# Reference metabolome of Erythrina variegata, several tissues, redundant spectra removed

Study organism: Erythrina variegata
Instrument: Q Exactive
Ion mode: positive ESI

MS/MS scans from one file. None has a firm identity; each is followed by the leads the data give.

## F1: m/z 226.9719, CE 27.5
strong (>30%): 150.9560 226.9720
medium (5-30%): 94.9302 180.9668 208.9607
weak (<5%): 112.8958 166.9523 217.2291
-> Likely inorganic or metal-containing ion. Confidence 0.80.

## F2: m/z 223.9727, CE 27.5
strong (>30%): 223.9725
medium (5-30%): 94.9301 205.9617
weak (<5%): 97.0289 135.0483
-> Likely inorganic or metal-containing ion. Confidence 0.65.

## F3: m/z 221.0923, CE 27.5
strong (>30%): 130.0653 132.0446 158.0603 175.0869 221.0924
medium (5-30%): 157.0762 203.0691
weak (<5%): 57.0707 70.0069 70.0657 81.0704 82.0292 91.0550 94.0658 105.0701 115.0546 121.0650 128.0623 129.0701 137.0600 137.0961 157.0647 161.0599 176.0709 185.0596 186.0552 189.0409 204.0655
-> [M+H]+ of C11H12N2O3; best candidate, uncertain: Oxindolylalanine, NC(CC1C(=O)Nc2ccccc21)C(=O)O. Likely class: Indoles and derivatives. Confidence 0.63.
Chance of each structure for C11H12N2O3 [M+H]+: Oxindolylalanine, NC(CC1C(=O)Nc2ccccc21)C(=O)O (63%); O=C(O)C1CC2c3ccccc3NOC2N1 (4%); 2-(3-amino-2-oxo-3,4-dihydro-1H-quinolin-4-yl)acetic acid, NC1C(=O)Nc2ccccc2C1CC(=O)O (4%); O=C(O)C1CC2(O)c3ccccc3NC2N1 (3%); none of these (26%)
Assigned peaks: m/z 221.0924 C11H13N2O3+ precursor; m/z 204.0655 C11H10NO3+ (loss of NH3); m/z 175.0869 C10H11N2O+ (loss of CH2O2); m/z 158.0603 C10H8NO+ (loss of CH5NO2); m/z 157.0762 C10H9N2+ (loss of CH2O2 + H2O); m/z 132.0446 C8H6NO+ (loss of C3H7NO2); m/z 130.0653 C9H8N+ (loss of C2H5NO3); m/z 129.0701 C10H9+ (loss of CH4N2O3)

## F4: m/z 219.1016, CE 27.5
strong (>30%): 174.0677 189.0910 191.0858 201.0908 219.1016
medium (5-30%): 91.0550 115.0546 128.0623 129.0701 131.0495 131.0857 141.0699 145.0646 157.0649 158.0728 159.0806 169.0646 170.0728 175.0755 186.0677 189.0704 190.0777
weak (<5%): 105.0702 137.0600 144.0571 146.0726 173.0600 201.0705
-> The ion is C13H15O3+. Confidence 1.00.
Assigned peaks: m/z 219.1016 C13H15O3+ precursor; m/z 201.0908 C13H13O2+ (loss of H2O); m/z 189.0910 C12H13O2+ (loss of CH2O); m/z 186.0677 C12H10O2+•; m/z 175.0755 C11H11O2+ (loss of C2H4O); m/z 174.0677 C11H10O2+•; m/z 173.0600 C11H9O2+ (loss of C2H6O); m/z 169.0646 C12H9O+ (loss of CH6O2); m/z 159.0806 C11H11O+ (loss of C2H4O2); m/z 158.0728 C11H10O+•; m/z 157.0649 C11H9O+ (loss of C2H6O2); m/z 145.0646 C10H9O+ (loss of C3H6O2); m/z 141.0699 C11H9+ (loss of C2H6O3); m/z 137.0600 C8H9O2+ (loss of C5H6O); m/z 131.0857 C10H11+ (loss of C3H4O3); m/z 131.0495 C9H7O+ (loss of C4H8O2); m/z 129.0701 C10H9+ (loss of C3H6O3); m/z 115.0546 C9H7+; m/z 91.0550 C7H7+

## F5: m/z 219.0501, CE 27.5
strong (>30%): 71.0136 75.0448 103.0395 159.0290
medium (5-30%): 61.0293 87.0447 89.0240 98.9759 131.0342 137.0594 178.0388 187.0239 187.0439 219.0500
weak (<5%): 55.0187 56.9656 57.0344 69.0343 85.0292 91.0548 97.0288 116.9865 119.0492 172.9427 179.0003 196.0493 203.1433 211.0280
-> Ion C8H11O7+, likely [M+H]+ of C8H10O7; structure open. Confidence 0.74.
Assigned peaks: m/z 219.0500 C8H11O7+ precursor; m/z 187.0239 C7H7O6+ (loss of CH4O); m/z 159.0290 C6H7O5+ (loss of C2H4O2); m/z 131.0342 C5H7O4+ (loss of C3H4O3); m/z 103.0395 C4H7O3+; m/z 89.0240 C3H5O3+; m/z 87.0447 C4H7O2+; m/z 75.0448 C3H7O2+; m/z 71.0136 C3H3O2+; m/z 61.0293 C2H5O2+; m/z 55.0187 C3H3O+

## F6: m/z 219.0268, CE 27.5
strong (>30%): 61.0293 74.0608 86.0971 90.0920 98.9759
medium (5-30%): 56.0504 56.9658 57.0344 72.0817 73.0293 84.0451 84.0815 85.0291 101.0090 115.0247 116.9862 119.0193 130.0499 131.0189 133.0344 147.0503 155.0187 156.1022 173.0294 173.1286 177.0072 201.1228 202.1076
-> Small ions: 130.0499 C5H8NO3+, 85.0291 C4H5O2+, 84.0451 C4H6NO+. Possible markers: 84.0451 (glutamate or glutamine fragment).

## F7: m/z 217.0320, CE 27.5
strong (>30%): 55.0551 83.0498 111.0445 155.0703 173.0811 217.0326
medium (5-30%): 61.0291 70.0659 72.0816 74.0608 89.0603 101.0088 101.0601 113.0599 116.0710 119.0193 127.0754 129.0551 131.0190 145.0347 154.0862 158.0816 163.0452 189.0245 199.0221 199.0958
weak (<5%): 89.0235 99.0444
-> Small ions: 89.0603 C4H9O2+, 61.0291 C2H5O2+.

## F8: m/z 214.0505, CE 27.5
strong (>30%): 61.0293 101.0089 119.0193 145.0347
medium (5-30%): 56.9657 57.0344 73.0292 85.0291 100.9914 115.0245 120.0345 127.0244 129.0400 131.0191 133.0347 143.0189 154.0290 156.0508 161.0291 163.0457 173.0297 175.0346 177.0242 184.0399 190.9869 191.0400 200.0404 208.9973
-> Neutral losses: C2H4O2 to 154.0290. Small ions: 73.0292 C3H5O2+.

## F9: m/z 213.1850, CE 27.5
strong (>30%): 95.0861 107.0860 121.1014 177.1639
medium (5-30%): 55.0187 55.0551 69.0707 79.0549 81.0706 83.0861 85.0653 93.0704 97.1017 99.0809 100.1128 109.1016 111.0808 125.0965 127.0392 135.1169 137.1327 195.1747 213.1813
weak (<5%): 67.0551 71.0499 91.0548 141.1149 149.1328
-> Ion C13H25O2+, likely [M+H]+ of C13H24O2; structure open. Confidence 0.89.
Assigned peaks: m/z 195.1747 C13H23O+ (loss of H2O); m/z 177.1639 C13H21+ (loss of 2 H2O); m/z 149.1328 C11H17+ (loss of C2H8O2); m/z 137.1327 C10H17+ (loss of C3H8O2); m/z 135.1169 C10H15+ (loss of C3H10O2); m/z 125.0965 C8H13O+ (loss of C5H12O); m/z 111.0808 C7H11O+; m/z 109.1016 C8H13+; m/z 107.0860 C8H11+; m/z 99.0809 C6H11O+; m/z 97.1017 C7H13+; m/z 95.0861 C7H11+; m/z 93.0704 C7H9+; m/z 85.0653 C5H9O+; m/z 83.0861 C6H11+; m/z 81.0706 C6H9+; m/z 79.0549 C6H7+; m/z 71.0499 C4H7O+; m/z 69.0707 C5H9+; m/z 67.0551 C5H7+; m/z 55.0551 C4H7+; m/z 55.0187 C3H3O+

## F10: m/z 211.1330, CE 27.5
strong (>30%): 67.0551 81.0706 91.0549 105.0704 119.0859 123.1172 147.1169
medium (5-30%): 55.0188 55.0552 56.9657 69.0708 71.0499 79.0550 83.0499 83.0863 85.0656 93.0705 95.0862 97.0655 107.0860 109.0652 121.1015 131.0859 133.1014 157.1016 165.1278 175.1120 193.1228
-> A weak lead: FA 12:2;O2, C12H20O4, [M+H-H2O]+. Confidence 0.58.
Assigned peaks: m/z 193.1228 C12H17O2+ (loss of H2O); m/z 175.1120 C12H15O+ (loss of 2 H2O); m/z 165.1278 C11H17O+ (loss of CH2O2); m/z 157.1016 C12H13+ (loss of 3 H2O); m/z 147.1169 C11H15+ (loss of CH2O2 + H2O); m/z 133.1014 C10H13+ (loss of C2H6O3); m/z 131.0859 C10H11+ (loss of C2H8O3); m/z 123.1172 C9H15+ (loss of C3H4O3); m/z 121.1015 C9H13+ (loss of C3H6O3); m/z 119.0859 C9H11+ (loss of C3H8O3); m/z 109.0652 C7H9O+; m/z 107.0860 C8H11+; m/z 105.0704 C8H9+; m/z 97.0655 C6H9O+; m/z 95.0862 C7H11+; m/z 93.0705 C7H9+; m/z 91.0549 C7H7+; m/z 85.0656 C5H9O+; m/z 83.0863 C6H11+; m/z 83.0499 C5H7O+; m/z 81.0706 C6H9+; m/z 79.0550 C6H7+; m/z 71.0499 C4H7O+; m/z 69.0708 C5H9+; m/z 67.0551 C5H7+; m/z 55.0552 C4H7+; m/z 55.0188 C3H3O+

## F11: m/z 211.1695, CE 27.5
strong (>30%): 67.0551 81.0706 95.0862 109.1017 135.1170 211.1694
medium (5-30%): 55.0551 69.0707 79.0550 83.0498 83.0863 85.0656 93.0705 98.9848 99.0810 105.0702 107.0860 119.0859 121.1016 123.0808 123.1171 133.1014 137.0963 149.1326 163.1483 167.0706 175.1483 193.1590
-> Likely the lipid FA 13:1;O (C13H24O3, [M+H-H2O]+). Confidence 0.72.
Assigned peaks: m/z 211.1694 C13H23O2+ precursor; m/z 193.1590 C13H21O+ (loss of H2O); m/z 175.1483 C13H19+ (loss of 2 H2O); m/z 163.1483 C12H19+ (loss of CH4O2); m/z 149.1326 C11H17+ (loss of C2H6O2); m/z 137.0963 C9H13O+ (loss of C4H10O); m/z 135.1170 C10H15+ (loss of C3H8O2); m/z 133.1014 C10H13+ (loss of C3H10O2); m/z 123.1171 C9H15+ (loss of C4H8O2); m/z 123.0808 C8H11O+ (loss of C5H12O); m/z 121.1016 C9H13+ (loss of C4H10O2); m/z 109.1017 C8H13+; m/z 107.0860 C8H11+; m/z 105.0702 C8H9+; m/z 99.0810 C6H11O+; m/z 95.0862 C7H11+; m/z 93.0705 C7H9+; m/z 85.0656 C5H9O+; m/z 83.0863 C6H11+; m/z 83.0498 C5H7O+; m/z 81.0706 C6H9+; m/z 79.0550 C6H7+; m/z 69.0707 C5H9+; m/z 67.0551 C5H7+; m/z 55.0551 C4H7+

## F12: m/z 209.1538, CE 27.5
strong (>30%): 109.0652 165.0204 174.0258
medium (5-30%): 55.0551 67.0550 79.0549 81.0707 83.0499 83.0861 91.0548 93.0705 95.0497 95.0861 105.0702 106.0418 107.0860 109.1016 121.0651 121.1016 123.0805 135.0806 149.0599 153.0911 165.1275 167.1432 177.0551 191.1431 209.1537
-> Ion C13H21O2+, likely [M+H]+ of C13H20O2; structure open. Confidence 0.84.
Assigned peaks: m/z 209.1537 C13H21O2+ precursor; m/z 191.1431 C13H19O+ (loss of H2O); m/z 167.1432 C11H19O+ (loss of C2H2O); m/z 165.1275 C11H17O+ (loss of C2H4O); m/z 153.0911 C9H13O2+ (loss of C4H8); m/z 135.0806 C9H11O+ (loss of C4H10O); m/z 123.0805 C8H11O+ (loss of C5H10O); m/z 121.1016 C9H13+ (loss of C4H8O2); m/z 121.0651 C8H9O+ (loss of C5H12O); m/z 109.1016 C8H13+; m/z 109.0652 C7H9O+; m/z 107.0860 C8H11+; m/z 106.0418 C7H6O+•; m/z 105.0702 C8H9+; m/z 95.0861 C7H11+; m/z 95.0497 C6H7O+; m/z 93.0705 C7H9+; m/z 91.0548 C7H7+; m/z 83.0861 C6H11+; m/z 83.0499 C5H7O+; m/z 81.0707 C6H9+; m/z 79.0549 C6H7+; m/z 67.0550 C5H7+; m/z 55.0551 C4H7+

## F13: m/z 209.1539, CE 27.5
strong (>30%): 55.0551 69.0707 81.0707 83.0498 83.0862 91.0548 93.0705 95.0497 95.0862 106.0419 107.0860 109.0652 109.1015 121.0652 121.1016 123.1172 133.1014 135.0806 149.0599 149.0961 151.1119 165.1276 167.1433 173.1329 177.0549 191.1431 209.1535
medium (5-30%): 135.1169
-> Ion C13H21O2+, likely [M+H]+ of C13H20O2; structure open. Confidence 0.84.
Assigned peaks: m/z 209.1535 C13H21O2+ precursor; m/z 191.1431 C13H19O+ (loss of H2O); m/z 173.1329 C13H17+ (loss of 2 H2O); m/z 167.1433 C11H19O+ (loss of C2H2O); m/z 165.1276 C11H17O+ (loss of C2H4O); m/z 151.1119 C10H15O+ (loss of C3H6O); m/z 149.0961 C10H13O+ (loss of C3H8O); m/z 135.1169 C10H15+ (loss of C3H6O2); m/z 135.0806 C9H11O+ (loss of C4H10O); m/z 133.1014 C10H13+ (loss of C3H8O2); m/z 123.1172 C9H15+ (loss of C4H6O2); m/z 121.1016 C9H13+ (loss of C4H8O2); m/z 121.0652 C8H9O+ (loss of C5H12O); m/z 109.1015 C8H13+; m/z 109.0652 C7H9O+; m/z 107.0860 C8H11+; m/z 106.0419 C7H6O+•; m/z 95.0862 C7H11+; m/z 95.0497 C6H7O+; m/z 93.0705 C7H9+; m/z 91.0548 C7H7+; m/z 83.0862 C6H11+; m/z 83.0498 C5H7O+; m/z 81.0707 C6H9+; m/z 69.0707 C5H9+; m/z 55.0551 C4H7+

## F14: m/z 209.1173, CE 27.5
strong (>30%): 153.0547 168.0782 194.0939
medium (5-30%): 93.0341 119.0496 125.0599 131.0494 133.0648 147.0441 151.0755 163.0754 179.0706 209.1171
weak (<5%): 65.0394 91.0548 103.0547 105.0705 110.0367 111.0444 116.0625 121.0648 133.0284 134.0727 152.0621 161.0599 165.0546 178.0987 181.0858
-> The ion is C12H17O3+. Confidence 1.00.
Assigned peaks: m/z 209.1171 C12H17O3+ precursor; m/z 194.0939 C11H14O3+•; m/z 179.0706 C10H11O3+ (loss of C2H6); m/z 168.0782 C9H12O3+•; m/z 163.0754 C10H11O2+ (loss of C2H6O); m/z 153.0547 C8H9O3+ (loss of C4H8); m/z 151.0755 C9H11O2+ (loss of C3H6O); m/z 147.0441 C9H7O2+ (loss of C3H10O); m/z 133.0648 C9H9O+ (loss of C3H8O2); m/z 131.0494 C9H7O+ (loss of C3H10O2); m/z 125.0599 C7H9O2+ (loss of C5H8O); m/z 119.0496 C8H7O+ (loss of C4H10O2); m/z 111.0444 C6H7O2+ (loss of C6H10O); m/z 103.0547 C8H7+; m/z 93.0341 C6H5O+; m/z 91.0548 C7H7+

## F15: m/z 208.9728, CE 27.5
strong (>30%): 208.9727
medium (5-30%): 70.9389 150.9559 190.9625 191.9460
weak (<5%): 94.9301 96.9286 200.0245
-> Likely inorganic or metal-containing ion. Confidence 0.80.
